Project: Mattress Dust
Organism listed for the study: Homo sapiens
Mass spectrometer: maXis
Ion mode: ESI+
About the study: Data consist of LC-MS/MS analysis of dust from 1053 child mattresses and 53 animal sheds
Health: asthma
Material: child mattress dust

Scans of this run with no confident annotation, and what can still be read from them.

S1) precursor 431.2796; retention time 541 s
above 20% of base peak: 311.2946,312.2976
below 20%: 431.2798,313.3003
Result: Best ion formula, uncertain: C26H39O5+. A better scan would help confirm this.

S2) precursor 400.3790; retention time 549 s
above 20% of base peak: 311.2950 [C20H39O2+ (loss of C4H11NO)],312.2977
below 20%: 400.3771 [C24H50NO3+ precursor],313.2996
Result: [M]+ of C24H50NO3; a weak lead is 2-hydroxyethyl-dimethyl-(2-octadecanoyloxyethyl)azanium, CCCCCCCCCCCCCCCCCC(=O)OCC[N+](C)(C)CCO or something close to it. (p = 0.59).
Candidates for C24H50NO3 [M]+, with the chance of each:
- 0.59 2-hydroxyethyl-dimethyl-(2-octadecanoyloxyethyl)azanium, CCCCCCCCCCCCCCCCCC(=O)OCC[N+](C)(C)CCO
- 0.41 other

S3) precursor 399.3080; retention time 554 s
above 20% of base peak: 399.3085 [C21H44NaO5+ precursor],311.2931 [C20H39O2+ (loss of CH5NaO3)]
below 20%: 312.2983
Result: [M+Na]+ of C21H44O5; a weak lead is 2-[2-[2-(2-tridecan-7-yloxyethoxy)ethoxy]ethoxy]ethanol, CCCCCCC(CCCCCC)OCCOCCOCCOCCO or something close to it. Likely class: Organooxygen compounds. This ion alone may not settle the call. (p = 0.52)

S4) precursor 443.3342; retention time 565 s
above 20% of base peak: 311.2954 [C20H39O2+],443.3341 [C23H48NaO6+ precursor]
below 20%: 312.2988
Result: Likely formula C23H48O6 ([M+Na]+, ion C23H48NaO6+). This ion alone may not settle the call. (p = 0.87)

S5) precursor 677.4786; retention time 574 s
above 20% of base peak: 677.4782 [C34H70NaO11+ precursor],350.2570
below 20%: 350.7597,231.1404 [C15H19O2+],283.2626 [C18H35O2+],223.0502
Result: Likely formula C34H70O11 ([M+Na]+, ion C34H70NaO11+). This ion alone may not settle the call. (p = 0.80)

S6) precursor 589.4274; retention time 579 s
above 20% of base peak: 589.4281 [C30H62NaO9+ precursor]
below 20%: 283.2630 [C18H35O2+],133.0907,139.0020
Result: [M+Na]+ of C30H62O9; a weak lead is CCCCCCCCCCCCCCOCCOCCOCCOCCOCCOCCOCCOCCO or something close to it. A better scan would help confirm this. (p = 0.58).
Candidates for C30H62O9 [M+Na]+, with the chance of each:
- 0.58 CCCCCCCCCCCCCCOCCOCCOCCOCCOCCOCCOCCOCCO
- 0.42 other

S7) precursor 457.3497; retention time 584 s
above 20% of base peak: 457.3499 [C24H50NaO6+ precursor],339.3247 [C22H43O2+]
below 20%: 340.3257
Result: Likely formula C24H50O6 ([M+Na]+, ion C24H50NaO6+). This ion alone may not settle the call. (p = 0.70)

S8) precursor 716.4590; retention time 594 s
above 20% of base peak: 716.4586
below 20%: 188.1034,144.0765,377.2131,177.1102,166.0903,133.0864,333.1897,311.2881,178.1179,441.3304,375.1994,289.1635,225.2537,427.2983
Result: Best ion formula, uncertain: C34H70NO12S+. A better scan would help confirm this. (p = 0.78)

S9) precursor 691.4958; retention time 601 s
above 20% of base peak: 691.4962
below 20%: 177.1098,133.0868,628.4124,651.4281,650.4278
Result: Best ion formula, uncertain: C35H72NaO11+. This ion alone may not settle the call.

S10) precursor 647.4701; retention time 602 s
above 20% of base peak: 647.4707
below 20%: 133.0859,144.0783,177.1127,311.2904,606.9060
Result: Likely formula C33H68O10 ([M+Na]+, ion C33H68NaO10+). A better scan would help confirm this. (p = 0.72).
Candidates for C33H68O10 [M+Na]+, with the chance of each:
- 0.17 CCCCCCCCCCCCCCCOCCOCCOCCOCCOCCOCCOCCOCCOCCO
- 0.07 CCCCCCCCCCCCOCC(C)OCC(C)OCC(C)OCCOCCOCCOCCOCCOCCO
- 0.06 CCCCCCCCCCCCCOCCOCCOCCOCCOCCOCCOCCOCCOCCOCC
- 0.70 other

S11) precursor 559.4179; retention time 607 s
above 20% of base peak: 559.4178 [C29H60NaO8+ precursor]
below 20%: 177.1124,133.0864,144.0767,333.1890,166.0891,421.2413,221.1410,289.1622,377.2140 [C16H34NaO8+],419.2247,155.1018,188.1008
Result: Likely formula C29H60O8 ([M+Na]+, ion C29H60NaO8+). (p = 0.73).
Candidates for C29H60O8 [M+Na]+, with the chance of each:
- 0.36 CCCCCCCCCCCCCOCCOCCOCCOCCOCCOCCOCCOCC
- 0.15 CCCCCCCCCCCCCCCOCCOCCOCCOCCOCCOCCOCCO
- 0.04 CCCCCCCCCCCCOCCOCCOCCOCCOCCCCCOCCOCCO
- 0.45 other

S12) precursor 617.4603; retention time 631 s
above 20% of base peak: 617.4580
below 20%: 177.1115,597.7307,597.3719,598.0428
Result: The ion is C32H66NaO9+. This ion alone may not settle the call.

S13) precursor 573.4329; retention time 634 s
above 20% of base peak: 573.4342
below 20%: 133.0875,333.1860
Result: [M+Na]+ of C30H62O8; a weak lead is CCCCCCCCCCCCCCCCOCCOCCOCCOCCOCCOCCOCCO or something close to it. A better scan would help confirm this. (p = 0.55).
Candidates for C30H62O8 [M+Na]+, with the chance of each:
- 0.55 CCCCCCCCCCCCCCCCOCCOCCOCCOCCOCCOCCOCCO
- 0.45 other

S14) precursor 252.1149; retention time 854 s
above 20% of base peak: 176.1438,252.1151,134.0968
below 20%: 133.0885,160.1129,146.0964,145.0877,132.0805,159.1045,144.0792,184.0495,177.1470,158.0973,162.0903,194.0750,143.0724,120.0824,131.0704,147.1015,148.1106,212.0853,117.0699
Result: Tentative formulas, best first: C14H19ClNO+ 0.34.

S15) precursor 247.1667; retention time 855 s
above 20% of base peak: 124.0880 [C6H10N3+],148.0872 [C8H10N3+ (loss of C4H9N3)]
below 20%: 107.0612 [C6H7N2+],165.1129 [C8H13N4+ (loss of C4H6N2)],125.0905,189.1133,166.1158
Result: Best ion formula, uncertain: C12H19N6+. (p = 0.74)
